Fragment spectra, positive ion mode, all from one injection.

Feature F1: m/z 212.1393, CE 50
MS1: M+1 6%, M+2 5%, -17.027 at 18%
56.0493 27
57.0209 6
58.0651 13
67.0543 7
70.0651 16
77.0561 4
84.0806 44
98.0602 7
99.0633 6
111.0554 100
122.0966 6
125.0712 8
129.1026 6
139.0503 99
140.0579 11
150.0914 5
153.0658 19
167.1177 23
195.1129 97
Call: C10H18N3O2+; most likely C10H17N3O2 as [M+H]+. No structure assigned. Eluted at 333 s.
Assigned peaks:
195.1129 = C10H15N2O2+ (loss of NH3)
167.1177 = C9H15N2O+ (loss of CH3NO)
153.0658 = C7H9N2O2+ (loss of C3H9N)
150.0914 = C9H12NO+ (loss of CH6N2O)
140.0579 = C6H8N2O2+•
139.0503 = C6H7N2O2+ (loss of C4H11N)
129.1026 = C6H13N2O+ (loss of C4H5NO)
125.0712 = C6H9N2O+ (loss of C4H9NO)
122.0966 = C8H12N+ (loss of C2H6N2O2)
111.0554 = C5H7N2O+
98.0602 = C5H8NO+
84.0806 = C5H10N+
70.0651 = C4H8N+
67.0543 = C5H7+
58.0651 = C3H8N+
56.0493 = C3H6N+

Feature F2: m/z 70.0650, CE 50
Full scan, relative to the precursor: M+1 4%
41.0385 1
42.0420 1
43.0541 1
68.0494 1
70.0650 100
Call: The ion is C4H8N+. May be an in-source fragment. Eluted at 334 s.
Assigned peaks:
70.0650 = C4H8N+ precursor
43.0541 = C3H7+ (loss of HCN)
41.0385 = C3H5+ (loss of CH3N)

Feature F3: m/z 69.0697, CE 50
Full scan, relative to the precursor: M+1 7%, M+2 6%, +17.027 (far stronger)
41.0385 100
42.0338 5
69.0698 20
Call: Best ion formula, uncertain: C5H9+. Eluted at 334 s.
Assigned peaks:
69.0698 = C5H9+ precursor
41.0385 = C3H5+ (loss of C2H4)
Ranked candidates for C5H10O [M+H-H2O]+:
2-methyl-3-buten-2-ol, C=CC(C)(C)O: 11%
PRENOL, CC(C)=CCO: 4%
something else: 85%

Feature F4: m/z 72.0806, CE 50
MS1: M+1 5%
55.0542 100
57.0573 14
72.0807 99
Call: The ion is C4H10N+. May be an in-source fragment. Eluted at 334 s.
Assigned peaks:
72.0807 = C4H10N+ precursor
55.0542 = C4H7+ (loss of NH3)

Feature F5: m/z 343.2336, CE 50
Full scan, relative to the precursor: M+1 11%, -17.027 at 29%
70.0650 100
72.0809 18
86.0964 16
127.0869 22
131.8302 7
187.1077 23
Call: C16H31N4O4+; most likely C16H30N4O4 as [M+H]+. No structure assigned. Eluted at 334 s.
Assigned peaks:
187.1077 = C8H15N2O3+
127.0869 = C6H11N2O+
86.0964 = C5H12N+
72.0809 = C4H10N+
70.0650 = C4H8N+

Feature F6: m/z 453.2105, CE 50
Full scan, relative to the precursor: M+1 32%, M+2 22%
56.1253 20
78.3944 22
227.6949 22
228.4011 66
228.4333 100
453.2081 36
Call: The ion is C19H34KN4O6+. Another ion of the same compound would help confirm this. Some main peaks are unassigned, so the spectrum may be mixed. Eluted at 335 s.

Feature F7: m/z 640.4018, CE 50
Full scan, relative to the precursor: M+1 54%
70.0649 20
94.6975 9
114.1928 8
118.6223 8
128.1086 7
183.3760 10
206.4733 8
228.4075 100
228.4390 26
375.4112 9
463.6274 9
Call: The ion is C30H54N7O8+. Another ion of the same compound would help confirm this. Some main peaks are unassigned, so the spectrum may be mixed. Eluted at 335 s.

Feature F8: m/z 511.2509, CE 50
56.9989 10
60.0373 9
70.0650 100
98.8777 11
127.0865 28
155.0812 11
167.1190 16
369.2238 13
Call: C22H35N6O8+; most likely C22H34N6O8 as [M+H]+. No structure assigned. A better scan would help confirm this. Eluted at 335 s.
Assigned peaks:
155.0812 = C7H11N2O2+
127.0865 = C6H11N2O+
70.0650 = C4H8N+
Ranked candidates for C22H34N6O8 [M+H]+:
CC(NC(=O)C1CCCN1C(=O)CNC(=O)C1CC(O)CN1C(=O)C1CCCN1C(=O)CN)C(=O)O: 48%
something else: 52%

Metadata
Instrument: Thermo Orbitrap Exploris 240
Sample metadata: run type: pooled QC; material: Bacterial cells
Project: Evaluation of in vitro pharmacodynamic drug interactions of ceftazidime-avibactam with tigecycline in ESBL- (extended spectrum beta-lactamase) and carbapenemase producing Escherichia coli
